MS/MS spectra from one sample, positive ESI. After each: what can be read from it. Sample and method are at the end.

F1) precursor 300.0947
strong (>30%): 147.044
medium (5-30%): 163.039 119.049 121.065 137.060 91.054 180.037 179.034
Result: Fragments with one fitting formula: 121.065 C8H9O+, 91.054 C7H7+. RT = 9.0 min

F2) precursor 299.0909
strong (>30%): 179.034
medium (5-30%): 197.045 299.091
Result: Best ion formula, uncertain: C17H15O5+. Estimated probability 0.51. RT = 9.4 min.
Annotated peaks: 299.091 precursor; 197.045 C9H9O5+; 179.034 C9H7O4+

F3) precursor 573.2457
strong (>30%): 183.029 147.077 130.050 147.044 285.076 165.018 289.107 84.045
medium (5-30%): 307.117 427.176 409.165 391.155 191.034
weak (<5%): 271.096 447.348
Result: Ranked ion formulas (unconfirmed): C29H37N2O10+ (98% of fragment height). Fragments with one fitting formula: 147.077 C5H11N2O3+, 130.050 C5H8NO3+, 84.045 C4H6NO+. Possible markers: 84.045 (glutamate or glutamine fragment). RT = 9.2 min

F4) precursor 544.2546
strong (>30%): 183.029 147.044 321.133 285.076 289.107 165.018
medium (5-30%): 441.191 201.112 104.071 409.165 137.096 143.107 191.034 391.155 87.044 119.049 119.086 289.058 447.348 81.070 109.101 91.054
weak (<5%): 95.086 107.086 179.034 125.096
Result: Best ion formula, uncertain: C29H38NO9+. Estimated probability 0.70. RT = 9.1 min.
Annotated peaks: 441.191 C25H29O7+; 409.165 C24H25O6+; 321.133 C17H21O6+; 289.107 C16H17O5+; 285.076 C16H13O5+; 201.112 C10H17O4+; 191.034 C10H7O4+; 183.029 C8H7O5+; 179.034 C9H7O4+; 165.018 C8H5O4+; 147.044 C9H7O2+; 143.107 C8H15O2+; 137.096 C9H13O+; 125.096 C8H13O+; 119.086 C9H11+; 119.049 C8H7O+; 109.101 C8H13+; 107.086 C8H11+; 104.071 C4H10NO2+; 95.086 C7H11+; 91.054 C7H7+; 87.044 C4H7O2+; 81.070 C6H9+

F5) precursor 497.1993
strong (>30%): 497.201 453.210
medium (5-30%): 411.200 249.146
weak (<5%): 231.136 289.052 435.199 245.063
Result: C22H34NaO11+; most likely C22H34O11 as [M+Na]+. No structure assigned. Estimated probability 0.89. RT = 9.4 min.
Annotated peaks: 497.201 precursor; 453.210 C21H34NaO9+ loss of CO2; 435.199 C21H32NaO8+ loss of CH2O3; 411.200 C19H32NaO8+ loss of C3H2O3; 289.052 C9H14NaO9+; 249.146 C13H22NaO3+; 245.063 C8H14NaO7+; 231.136 C13H20NaO2+

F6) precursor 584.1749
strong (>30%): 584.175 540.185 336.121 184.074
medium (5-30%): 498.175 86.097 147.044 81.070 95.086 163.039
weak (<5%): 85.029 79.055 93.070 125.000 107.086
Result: Ranked ion formulas (unconfirmed): C22H35NO15P+ (98% of fragment height); C27H31NNaO12+ (98% of fragment height). Mass differences fit CO2 to 540.185, C3H2O3 to 498.175. Fragments with one fitting formula: 95.086 C7H11+, 93.070 C7H9+, 86.097 C5H12N+, 85.029 C4H5O2+, 81.070 C6H9+, 79.055 C6H7+. RT = 9.3 min

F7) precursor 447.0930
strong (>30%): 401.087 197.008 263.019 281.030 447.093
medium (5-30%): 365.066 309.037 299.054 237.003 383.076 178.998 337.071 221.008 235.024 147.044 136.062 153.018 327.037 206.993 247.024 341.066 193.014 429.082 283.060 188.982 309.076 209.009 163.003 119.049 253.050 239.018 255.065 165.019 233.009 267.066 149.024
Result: C21H19O11+; most likely C21H18O11 as [M+H]+. No structure assigned. Estimated probability 0.83. RT = 9.1 min.
Annotated peaks: 447.093 precursor; 429.082 C21H17O10+ loss of H2O; 401.087 C20H17O9+ loss of CH2O2; 383.076 C20H15O8+ loss of CH2O2 + H2O; 365.066 C20H13O7+ loss of CH6O4; 341.066 C18H13O7+; 337.071 C19H13O6+; 309.076 C18H13O5+; 283.060 C16H11O5+; 281.030 C12H9O8+; 267.066 C16H11O4+; 263.019 C12H7O7+; 255.065 C15H11O4+; 253.050 C15H9O4+; 247.024 C12H7O6+; 239.018 C10H7O7+; 235.024 C11H7O6+; 209.009 C9H5O6+; 197.008 C8H5O6+; 193.014 C9H5O5+; 165.019 C8H5O4+; 153.018 C7H5O4+; 149.024 C8H5O3+; 147.044 C9H7O2+; 119.049 C8H7O+

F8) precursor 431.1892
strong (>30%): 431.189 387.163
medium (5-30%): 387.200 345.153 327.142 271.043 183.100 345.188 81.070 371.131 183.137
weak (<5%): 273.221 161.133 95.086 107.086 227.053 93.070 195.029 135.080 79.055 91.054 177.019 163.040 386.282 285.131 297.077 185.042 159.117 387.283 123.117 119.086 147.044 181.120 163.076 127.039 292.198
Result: Ranked ion formulas (unconfirmed): C18H32NaO10+ (96% of fragment height); C24H31O5S+ (90% of fragment height). Mass differences fit CO2 to 387.200, C3H2O3 to 345.188. Fragments with one fitting formula: 161.133 C12H17+, 159.117 C12H15+, 127.039 C6H7O3+, 123.117 C9H15+, 119.086 C9H11+, 107.086 C8H11+, 95.086 C7H11+, 93.070 C7H9+, 91.054 C7H7+, 81.070 C6H9+, 79.055 C6H7+. RT = 9.3 min

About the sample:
Organism: Solanum lycopersicum
MS platform: Q Exactive
Sample: material: Core; method: Scherzo column, positive ESI, Q Exactive; extract: methanol-water (1:1)
Dataset: Tomato Endophyte Positive Mode
Tags: Tomato, Endophyte
